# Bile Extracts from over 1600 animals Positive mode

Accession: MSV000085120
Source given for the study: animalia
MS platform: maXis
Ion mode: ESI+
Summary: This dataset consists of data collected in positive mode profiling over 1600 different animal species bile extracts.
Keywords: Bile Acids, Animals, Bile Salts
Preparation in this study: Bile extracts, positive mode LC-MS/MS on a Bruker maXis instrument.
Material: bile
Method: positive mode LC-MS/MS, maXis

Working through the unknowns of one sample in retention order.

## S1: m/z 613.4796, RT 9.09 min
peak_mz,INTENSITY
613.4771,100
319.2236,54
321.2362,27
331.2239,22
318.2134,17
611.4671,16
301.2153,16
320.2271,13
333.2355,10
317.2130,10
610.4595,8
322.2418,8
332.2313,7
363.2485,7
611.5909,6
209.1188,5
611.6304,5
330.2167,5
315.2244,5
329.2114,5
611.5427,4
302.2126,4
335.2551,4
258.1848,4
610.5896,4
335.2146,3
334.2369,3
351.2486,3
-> Ion formula probably C37H66NaO5+.
Assigned peaks: 613.4771 C37H66NaO5+ precursor; 363.2485 C20H36NaO4+; 351.2486 C19H36NaO4+; 317.2130 C20H29O3+; 209.1188 C12H17O3+

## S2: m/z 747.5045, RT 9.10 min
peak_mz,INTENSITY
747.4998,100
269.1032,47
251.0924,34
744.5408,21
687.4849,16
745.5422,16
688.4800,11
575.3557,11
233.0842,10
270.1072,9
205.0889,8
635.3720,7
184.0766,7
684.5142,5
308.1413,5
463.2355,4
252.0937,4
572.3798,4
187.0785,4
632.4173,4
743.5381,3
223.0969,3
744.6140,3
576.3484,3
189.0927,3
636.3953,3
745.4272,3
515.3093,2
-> Ion formula probably C43H71O10+. This scan alone may not settle the call.
Assigned peaks: 747.4998 C43H71O10+ precursor; 687.4849 C41H67O8+; 635.3720 C35H55O10+; 575.3557 C33H51O8+; 463.2355 C25H35O8+; 269.1032 C13H17O6+; 251.0924 C13H15O5+; 223.0969 C12H15O4+

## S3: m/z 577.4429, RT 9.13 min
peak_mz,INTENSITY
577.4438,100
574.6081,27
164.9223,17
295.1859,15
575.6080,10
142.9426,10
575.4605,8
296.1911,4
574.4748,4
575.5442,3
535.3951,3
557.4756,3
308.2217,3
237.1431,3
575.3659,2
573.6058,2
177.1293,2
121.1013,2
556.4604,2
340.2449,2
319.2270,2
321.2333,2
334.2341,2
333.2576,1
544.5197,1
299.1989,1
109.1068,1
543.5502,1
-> Ion formula probably C35H61O6+. This scan alone may not settle the call.

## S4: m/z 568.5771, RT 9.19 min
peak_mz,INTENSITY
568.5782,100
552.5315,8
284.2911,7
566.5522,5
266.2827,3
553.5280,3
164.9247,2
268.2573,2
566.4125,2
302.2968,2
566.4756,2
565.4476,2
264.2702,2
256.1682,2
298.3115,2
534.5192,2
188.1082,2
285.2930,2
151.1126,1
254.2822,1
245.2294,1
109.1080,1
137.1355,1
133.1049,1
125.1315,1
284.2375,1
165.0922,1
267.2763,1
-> Likely inorganic or metal-containing ion. This scan alone may not settle the call.

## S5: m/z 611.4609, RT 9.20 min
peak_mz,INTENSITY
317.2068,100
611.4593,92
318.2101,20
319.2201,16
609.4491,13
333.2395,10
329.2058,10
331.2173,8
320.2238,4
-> Ion formula probably C37H64NaO5+.
Assigned peaks: 611.4593 C37H64NaO5+ precursor; 329.2058 C19H30NaO3+; 317.2068 C18H30NaO3+

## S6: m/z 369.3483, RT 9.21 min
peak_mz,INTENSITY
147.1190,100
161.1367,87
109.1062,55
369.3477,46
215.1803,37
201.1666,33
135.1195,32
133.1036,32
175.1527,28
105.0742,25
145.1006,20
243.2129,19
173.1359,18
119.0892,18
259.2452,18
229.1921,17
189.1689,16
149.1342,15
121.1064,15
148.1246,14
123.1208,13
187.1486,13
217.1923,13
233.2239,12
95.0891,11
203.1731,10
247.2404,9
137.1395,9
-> Ion formula probably C27H45+. Some main peaks are unassigned, so the spectrum may be mixed.

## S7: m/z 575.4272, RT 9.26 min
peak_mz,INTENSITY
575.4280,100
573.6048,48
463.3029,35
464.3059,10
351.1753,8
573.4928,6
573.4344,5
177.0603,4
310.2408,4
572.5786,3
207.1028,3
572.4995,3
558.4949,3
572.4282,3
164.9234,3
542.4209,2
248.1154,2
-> Ion formula probably C33H60NaO6+. This scan alone may not settle the call.

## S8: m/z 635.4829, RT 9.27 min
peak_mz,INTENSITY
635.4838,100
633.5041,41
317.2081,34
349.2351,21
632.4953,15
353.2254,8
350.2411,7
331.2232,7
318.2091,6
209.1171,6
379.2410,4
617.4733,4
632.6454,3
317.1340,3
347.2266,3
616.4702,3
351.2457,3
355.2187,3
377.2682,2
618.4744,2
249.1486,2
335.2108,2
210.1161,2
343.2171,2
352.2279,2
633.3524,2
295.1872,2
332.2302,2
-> Likely formula C36H68O7 ([M+Na]+, ion C36H68NaO7+). This scan alone may not settle the call.
Assigned peaks: 635.4838 C36H68NaO7+ precursor; 617.4733 C36H66NaO6+; 379.2410 C20H36NaO5+; 377.2682 C21H38NaO4+; 249.1486 C15H21O3+; 209.1171 C12H17O3+

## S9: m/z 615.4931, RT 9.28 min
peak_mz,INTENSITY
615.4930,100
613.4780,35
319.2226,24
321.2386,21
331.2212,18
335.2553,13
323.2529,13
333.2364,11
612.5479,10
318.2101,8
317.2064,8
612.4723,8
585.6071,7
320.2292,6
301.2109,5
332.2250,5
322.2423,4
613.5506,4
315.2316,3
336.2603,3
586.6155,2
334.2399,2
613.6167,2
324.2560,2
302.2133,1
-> Ion formula probably C37H68NaO5+.
Candidates for C37H68O5 [M+Na]+, with the chance of each: CCCCCCC(O)CC=CCCCCCCCC(=O)OC(CC=CCCCCCCCC(=O)OC)CCCCCC 7%; 12-[(Z)-12-methoxyoctadec-9-enoyl]oxyoctadec-9-enoic acid, CCCCCCC(CC=CCCCCCCCC(=O)OC(CC=CCCCCCCCC(=O)O)CCCCCC)OC 3%; none of these 90%
Assigned peaks: 615.4930 C37H68NaO5+ precursor; 333.2364 C19H34NaO3+; 331.2212 C19H32NaO3+; 323.2529 C18H36NaO3+; 319.2226 C18H32NaO3+; 317.2064 C18H30NaO3+; 301.2109 C18H30NaO2+

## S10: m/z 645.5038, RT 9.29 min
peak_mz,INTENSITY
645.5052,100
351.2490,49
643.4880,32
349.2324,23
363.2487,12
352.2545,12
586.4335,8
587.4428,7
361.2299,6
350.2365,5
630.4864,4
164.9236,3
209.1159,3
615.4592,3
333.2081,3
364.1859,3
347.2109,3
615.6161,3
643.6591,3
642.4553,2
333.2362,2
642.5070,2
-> Ion formula probably C38H70NaO6+. This scan alone may not settle the call.
Assigned peaks: 645.5052 C38H70NaO6+ precursor; 615.4592 C36H64NaO6+; 349.2324 C19H34NaO4+; 333.2362 C19H34NaO3+; 333.2081 C20H29O4+

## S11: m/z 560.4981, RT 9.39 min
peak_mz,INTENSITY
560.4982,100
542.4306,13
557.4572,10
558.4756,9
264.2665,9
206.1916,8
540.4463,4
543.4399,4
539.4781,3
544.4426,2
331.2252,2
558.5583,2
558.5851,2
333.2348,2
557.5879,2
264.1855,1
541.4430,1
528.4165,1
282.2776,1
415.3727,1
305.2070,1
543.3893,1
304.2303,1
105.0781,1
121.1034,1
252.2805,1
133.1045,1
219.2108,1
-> Ion formula probably C36H66NO3+. This scan alone may not settle the call.

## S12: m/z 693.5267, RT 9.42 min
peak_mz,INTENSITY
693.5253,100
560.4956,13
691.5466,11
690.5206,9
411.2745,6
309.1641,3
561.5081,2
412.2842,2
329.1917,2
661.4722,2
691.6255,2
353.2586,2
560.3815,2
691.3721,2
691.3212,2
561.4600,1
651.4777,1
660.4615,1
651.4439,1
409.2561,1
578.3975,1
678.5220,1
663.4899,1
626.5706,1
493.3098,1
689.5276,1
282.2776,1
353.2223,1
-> Likely inorganic or metal-containing ion. This scan alone may not settle the call.

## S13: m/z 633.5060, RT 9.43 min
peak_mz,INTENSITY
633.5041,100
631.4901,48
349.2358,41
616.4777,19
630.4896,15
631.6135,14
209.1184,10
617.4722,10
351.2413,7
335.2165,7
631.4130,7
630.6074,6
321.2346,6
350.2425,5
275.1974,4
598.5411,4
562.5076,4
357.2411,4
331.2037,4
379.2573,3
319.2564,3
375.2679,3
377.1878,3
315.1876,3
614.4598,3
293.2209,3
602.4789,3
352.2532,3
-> Ion formula probably C39H69O6+. This scan alone may not settle the call.

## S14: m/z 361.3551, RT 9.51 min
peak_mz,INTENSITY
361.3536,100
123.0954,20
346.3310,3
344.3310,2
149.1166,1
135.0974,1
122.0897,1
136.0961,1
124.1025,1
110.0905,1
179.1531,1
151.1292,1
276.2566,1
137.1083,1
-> Ion formula probably C24H45N2+. This scan alone may not settle the call.

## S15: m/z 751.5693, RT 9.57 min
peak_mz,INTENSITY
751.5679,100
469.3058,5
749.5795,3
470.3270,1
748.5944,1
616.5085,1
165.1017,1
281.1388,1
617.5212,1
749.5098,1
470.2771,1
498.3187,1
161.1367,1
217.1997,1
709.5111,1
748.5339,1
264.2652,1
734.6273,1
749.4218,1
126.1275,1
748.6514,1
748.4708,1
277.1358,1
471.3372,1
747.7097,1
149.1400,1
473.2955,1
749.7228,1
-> Fragments with one fitting formula: 149.1400 C5H17N4O+, 126.1275 C8H16N+. No formula scored well. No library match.

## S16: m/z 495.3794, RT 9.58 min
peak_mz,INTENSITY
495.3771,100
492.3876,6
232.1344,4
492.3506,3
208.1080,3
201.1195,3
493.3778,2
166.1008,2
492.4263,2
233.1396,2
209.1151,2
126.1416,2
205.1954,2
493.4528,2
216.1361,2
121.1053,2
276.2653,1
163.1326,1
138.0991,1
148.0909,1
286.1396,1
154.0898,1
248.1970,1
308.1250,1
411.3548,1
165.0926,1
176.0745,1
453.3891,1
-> Ion formula probably C31H52NaO3+. This ion alone may not settle the call.

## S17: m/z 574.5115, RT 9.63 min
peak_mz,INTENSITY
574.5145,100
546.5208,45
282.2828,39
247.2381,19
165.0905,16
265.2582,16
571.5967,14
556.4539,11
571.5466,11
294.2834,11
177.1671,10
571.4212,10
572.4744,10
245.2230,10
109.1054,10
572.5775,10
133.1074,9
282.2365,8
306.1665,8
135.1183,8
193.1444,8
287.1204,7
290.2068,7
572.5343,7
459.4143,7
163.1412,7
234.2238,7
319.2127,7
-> Ion formula probably C35H69NNaO3+. This ion alone may not settle the call.

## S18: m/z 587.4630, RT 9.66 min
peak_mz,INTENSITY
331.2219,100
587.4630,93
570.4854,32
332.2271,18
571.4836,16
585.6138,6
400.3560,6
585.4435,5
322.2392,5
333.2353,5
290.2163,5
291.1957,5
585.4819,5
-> Likely formula C35H64O5 ([M+Na]+, ion C35H64NaO5+). This scan alone may not settle the call.
Assigned peaks: 587.4630 C35H64NaO5+ precursor; 331.2219 C19H32NaO3+; 291.1957 C18H27O3+

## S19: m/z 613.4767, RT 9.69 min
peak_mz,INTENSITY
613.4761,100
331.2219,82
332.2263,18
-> Ion formula probably C37H66NaO5+. This scan alone may not settle the call.
Assigned peaks: 613.4761 C37H66NaO5+ precursor; 331.2219 C19H32NaO3+
